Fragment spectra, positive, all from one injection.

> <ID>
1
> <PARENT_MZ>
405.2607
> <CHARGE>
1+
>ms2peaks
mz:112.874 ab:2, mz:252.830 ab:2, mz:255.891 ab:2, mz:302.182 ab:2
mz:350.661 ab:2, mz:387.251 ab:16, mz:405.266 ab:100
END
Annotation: Precursor loses H2O to 387.251. Tentative formulas, best first: C19H37N2O7+ (38% of fragment height). Elutes at 291 s.

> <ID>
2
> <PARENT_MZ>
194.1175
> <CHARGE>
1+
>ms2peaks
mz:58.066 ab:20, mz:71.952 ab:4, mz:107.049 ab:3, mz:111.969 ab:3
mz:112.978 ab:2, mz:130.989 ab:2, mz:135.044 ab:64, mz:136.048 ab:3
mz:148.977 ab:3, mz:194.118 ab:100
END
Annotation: Likely formula C11H16NO2 ([M]+, ion C11H16NO2+). A better scan would help confirm this. (p = 0.76). Elutes at 291 s.
Structure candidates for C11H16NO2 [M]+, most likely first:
  43% (4-carboxyphenyl)methyl-trimethylazanium, C[N+](C)(C)Cc1ccc(C(=O)O)cc1
  3% (3-carboxyphenyl)methyl-trimethylazanium, C[N+](C)(C)Cc1cccc(C(=O)O)c1
  54% none of these
Assigned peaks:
  58.066 C3H8N+
  107.049 C7H7O+ (C4H9NO lost)
  135.044 C8H7O2+ (C3H9N lost)
  194.118 precursor

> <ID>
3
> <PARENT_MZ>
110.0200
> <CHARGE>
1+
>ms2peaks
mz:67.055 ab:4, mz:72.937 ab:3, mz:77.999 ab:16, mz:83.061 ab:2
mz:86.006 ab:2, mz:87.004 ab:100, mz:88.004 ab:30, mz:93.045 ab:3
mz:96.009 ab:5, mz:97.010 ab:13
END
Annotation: Probably not a sample metabolite as such: magnesium adduct ion, MgC2H4N3O+. A better scan would help confirm this. (p = 0.89). Elutes at 283 s.

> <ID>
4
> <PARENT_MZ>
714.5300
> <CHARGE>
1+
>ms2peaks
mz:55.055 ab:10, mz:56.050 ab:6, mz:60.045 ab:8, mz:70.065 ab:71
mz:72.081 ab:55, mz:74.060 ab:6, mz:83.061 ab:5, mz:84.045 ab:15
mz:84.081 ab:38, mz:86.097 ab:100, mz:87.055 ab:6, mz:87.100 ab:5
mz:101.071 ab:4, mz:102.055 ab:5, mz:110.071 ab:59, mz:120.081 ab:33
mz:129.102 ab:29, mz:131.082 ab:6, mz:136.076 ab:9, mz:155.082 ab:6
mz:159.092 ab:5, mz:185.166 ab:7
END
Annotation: Low-mass fragments fit 159.092 C10H11N2+, 155.082 C7H11N2O2+, 136.076 C8H10NO+, 131.082 C5H11N2O2+, 129.102 C6H13N2O+, 120.081 C8H10N+, 110.071 C5H8N3+, 102.055 C4H8NO2+, 87.055 C3H7N2O+, 86.097 C5H12N+, 84.081 C5H10N+, 84.045 C4H6NO+, 74.060 C3H8NO+, 72.081 C4H10N+, 70.065 C4H8N+, 60.045 C2H6NO+, 56.050 C3H6N+, 55.055 C4H7+. Elutes at 287 s.

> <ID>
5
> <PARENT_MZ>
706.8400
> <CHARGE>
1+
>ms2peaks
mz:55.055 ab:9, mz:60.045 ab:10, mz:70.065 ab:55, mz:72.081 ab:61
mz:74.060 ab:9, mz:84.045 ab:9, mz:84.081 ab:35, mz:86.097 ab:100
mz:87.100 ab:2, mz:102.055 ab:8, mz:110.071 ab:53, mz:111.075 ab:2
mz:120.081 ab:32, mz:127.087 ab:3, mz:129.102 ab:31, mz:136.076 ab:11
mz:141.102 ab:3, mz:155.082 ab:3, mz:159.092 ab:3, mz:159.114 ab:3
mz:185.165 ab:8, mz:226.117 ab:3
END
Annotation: Low-mass fragments fit 136.076 C8H10NO+, 129.102 C6H13N2O+, 120.081 C8H10N+, 110.071 C5H8N3+, 102.055 C4H8NO2+, 86.097 C5H12N+, 84.081 C5H10N+, 84.045 C4H6NO+, 74.060 C3H8NO+, 72.081 C4H10N+, 70.065 C4H8N+, 60.045 C2H6NO+, 55.055 C4H7+. Elutes at 293 s.

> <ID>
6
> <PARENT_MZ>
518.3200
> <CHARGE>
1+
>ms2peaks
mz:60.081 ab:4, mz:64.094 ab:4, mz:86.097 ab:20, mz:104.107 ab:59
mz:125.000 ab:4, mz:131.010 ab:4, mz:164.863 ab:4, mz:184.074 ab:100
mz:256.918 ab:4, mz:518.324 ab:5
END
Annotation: Low-mass fragments fit 104.107 C5H14NO+, 86.097 C5H12N+. Tentative formulas, best first: C24H50NNaO7P+ (83% of fragment height). Elutes at 287 s.

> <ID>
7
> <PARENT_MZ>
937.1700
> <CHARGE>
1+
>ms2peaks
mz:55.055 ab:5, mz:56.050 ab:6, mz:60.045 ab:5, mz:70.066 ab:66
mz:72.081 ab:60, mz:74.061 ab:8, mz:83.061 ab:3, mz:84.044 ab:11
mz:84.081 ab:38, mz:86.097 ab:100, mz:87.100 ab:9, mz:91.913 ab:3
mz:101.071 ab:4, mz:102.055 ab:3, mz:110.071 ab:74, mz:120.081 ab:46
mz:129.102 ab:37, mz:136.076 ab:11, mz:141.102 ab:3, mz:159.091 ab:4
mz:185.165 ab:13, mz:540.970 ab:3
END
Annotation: Low-mass fragments fit 136.076 C8H10NO+, 129.102 C6H13N2O+, 120.081 C8H10N+, 110.071 C5H8N3+, 86.097 C5H12N+, 84.081 C5H10N+, 84.044 C4H6NO+, 74.061 C3H8NO+, 72.081 C4H10N+, 70.066 C4H8N+, 60.045 C2H6NO+, 56.050 C3H6N+, 55.055 C4H7+. Elutes at 302 s.

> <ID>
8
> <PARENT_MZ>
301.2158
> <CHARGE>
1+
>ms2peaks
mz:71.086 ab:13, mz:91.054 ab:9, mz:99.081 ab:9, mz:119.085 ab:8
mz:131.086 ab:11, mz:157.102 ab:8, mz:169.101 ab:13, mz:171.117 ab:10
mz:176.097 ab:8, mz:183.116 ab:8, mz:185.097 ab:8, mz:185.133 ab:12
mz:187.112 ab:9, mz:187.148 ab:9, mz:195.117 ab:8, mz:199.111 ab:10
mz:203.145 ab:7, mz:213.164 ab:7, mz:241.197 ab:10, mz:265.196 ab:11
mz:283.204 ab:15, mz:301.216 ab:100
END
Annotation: Ion formula C20H29O2+; adduct and structure open. (p = 0.96). Elutes at 286 s.
Assigned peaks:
  71.086 C5H11+
  91.054 C7H7+
  99.081 C6H11O+
  119.085 C9H11+
  131.086 C10H11+
  157.102 C12H13+
  169.101 C13H13+
  171.117 C13H15+
  185.097 C13H13O+
  185.133 C14H17+
  187.112 C13H15O+
  187.148 C14H19+
  213.164 C16H21+ (C4H8O2 lost)
  265.196 C20H25+ (2 H2O lost)
  301.216 precursor

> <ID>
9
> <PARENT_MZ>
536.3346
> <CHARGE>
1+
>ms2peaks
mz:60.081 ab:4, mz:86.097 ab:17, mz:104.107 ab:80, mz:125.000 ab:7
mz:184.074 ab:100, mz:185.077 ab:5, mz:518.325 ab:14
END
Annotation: Tentatively the lipid LPC 18:2;O (C26H50NO8P, [M+H]+). (p = 0.95). Elutes at 298 s.
Assigned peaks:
  60.081 C3H10N+
  86.097 C5H12N+
  104.107 C5H14NO+
  125.000 C2H6O4P+
  184.074 C5H15NO4P+
  518.325 C26H49NO7P+ (H2O lost)

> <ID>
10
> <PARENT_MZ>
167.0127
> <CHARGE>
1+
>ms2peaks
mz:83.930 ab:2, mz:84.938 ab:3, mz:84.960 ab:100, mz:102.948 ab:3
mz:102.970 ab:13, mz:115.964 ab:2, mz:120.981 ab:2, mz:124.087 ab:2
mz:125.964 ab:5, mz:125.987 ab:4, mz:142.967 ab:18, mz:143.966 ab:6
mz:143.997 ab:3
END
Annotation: Reads as inorganic or metal-containing ion. (p = 0.80). Elutes at 285 s.

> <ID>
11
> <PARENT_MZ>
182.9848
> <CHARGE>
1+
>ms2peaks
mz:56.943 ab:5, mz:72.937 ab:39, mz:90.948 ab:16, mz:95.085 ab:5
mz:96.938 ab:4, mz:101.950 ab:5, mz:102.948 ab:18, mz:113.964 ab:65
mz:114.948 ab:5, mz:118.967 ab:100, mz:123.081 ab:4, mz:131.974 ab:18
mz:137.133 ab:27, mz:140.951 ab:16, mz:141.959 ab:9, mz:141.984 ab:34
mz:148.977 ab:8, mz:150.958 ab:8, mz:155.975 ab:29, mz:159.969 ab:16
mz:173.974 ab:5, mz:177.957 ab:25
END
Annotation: Reads as inorganic or metal-containing ion. (p = 0.80). Elutes at 295 s.

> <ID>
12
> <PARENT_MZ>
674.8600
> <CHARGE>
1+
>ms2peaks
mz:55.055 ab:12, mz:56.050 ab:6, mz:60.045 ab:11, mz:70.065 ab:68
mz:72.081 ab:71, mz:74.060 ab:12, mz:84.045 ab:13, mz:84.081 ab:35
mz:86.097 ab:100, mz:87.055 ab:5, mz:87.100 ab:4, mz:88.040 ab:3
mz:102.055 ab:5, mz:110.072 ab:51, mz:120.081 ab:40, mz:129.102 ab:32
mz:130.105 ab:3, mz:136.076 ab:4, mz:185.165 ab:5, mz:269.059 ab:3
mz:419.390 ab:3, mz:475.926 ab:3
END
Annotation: Low-mass fragments fit 129.102 C6H13N2O+, 120.081 C8H10N+, 110.072 C5H8N3+, 86.097 C5H12N+, 84.081 C5H10N+, 84.045 C4H6NO+, 74.060 C3H8NO+, 72.081 C4H10N+, 70.065 C4H8N+, 60.045 C2H6NO+, 56.050 C3H6N+, 55.055 C4H7+. Elutes at 291 s.

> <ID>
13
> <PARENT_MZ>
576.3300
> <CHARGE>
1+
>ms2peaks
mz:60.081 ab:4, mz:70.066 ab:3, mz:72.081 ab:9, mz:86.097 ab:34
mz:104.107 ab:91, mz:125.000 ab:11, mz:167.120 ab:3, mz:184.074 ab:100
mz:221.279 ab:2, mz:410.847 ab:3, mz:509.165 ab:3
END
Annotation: Likely formula C28H50NO9P ([M+H]+, ion C28H51NO9P+). (p = 0.97). Elutes at 292 s.
Assigned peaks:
  60.081 C3H10N+
  72.081 C4H10N+
  86.097 C5H12N+
  104.107 C5H14NO+
  125.000 C2H6O4P+
  184.074 C5H15NO4P+

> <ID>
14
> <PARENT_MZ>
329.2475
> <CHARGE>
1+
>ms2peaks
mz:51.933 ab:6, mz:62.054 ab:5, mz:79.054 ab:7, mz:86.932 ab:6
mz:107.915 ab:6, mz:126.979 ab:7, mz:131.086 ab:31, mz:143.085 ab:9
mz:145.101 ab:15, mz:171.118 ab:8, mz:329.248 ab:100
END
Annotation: Best ion formula, uncertain: C22H33O2+. (p = 0.90). Elutes at 292 s.
Structure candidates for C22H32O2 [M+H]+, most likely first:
  22% dehydroabietinol acetate, CC(=O)OCC1(C)CCCC2(C)c3ccc(C(C)C)cc3CCC12
  8% COC(=O)CC1(C)CCCC2(C)c3ccc(C(C)C)cc3CCC12
  6% COC(=O)C1(C)CCCC2(C)c3cc(C)c(C(C)C)cc3CCC12
  5% Cc1ccc2c(c1)CCC1C2CCC2(C)C(OCCCO)CCC12
  59% none of these
Assigned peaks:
  79.054 C6H7+
  131.086 C10H11+
  143.085 C11H11+
  145.101 C11H13+
  329.248 precursor

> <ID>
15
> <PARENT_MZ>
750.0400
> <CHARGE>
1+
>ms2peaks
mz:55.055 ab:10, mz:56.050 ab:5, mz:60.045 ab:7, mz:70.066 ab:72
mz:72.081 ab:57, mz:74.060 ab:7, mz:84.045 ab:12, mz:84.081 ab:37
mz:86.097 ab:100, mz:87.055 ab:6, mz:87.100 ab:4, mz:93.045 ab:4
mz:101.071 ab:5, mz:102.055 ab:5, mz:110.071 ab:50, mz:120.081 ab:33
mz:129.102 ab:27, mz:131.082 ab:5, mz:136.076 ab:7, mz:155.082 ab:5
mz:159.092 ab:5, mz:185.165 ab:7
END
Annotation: Low-mass fragments fit 136.076 C8H10NO+, 129.102 C6H13N2O+, 120.081 C8H10N+, 110.071 C5H8N3+, 101.071 C4H9N2O+, 87.055 C3H7N2O+, 86.097 C5H12N+, 84.081 C5H10N+, 84.045 C4H6NO+, 74.060 C3H8NO+, 72.081 C4H10N+, 70.066 C4H8N+, 60.045 C2H6NO+, 56.050 C3H6N+, 55.055 C4H7+. Elutes at 300 s.

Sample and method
Source: Mus musculus
Mass spectrometer: Q Exactive
Preparation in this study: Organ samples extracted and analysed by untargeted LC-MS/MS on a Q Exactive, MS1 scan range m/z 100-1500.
Run details: sex: female
Data set: ABX 3D Mouse Plates 22-28
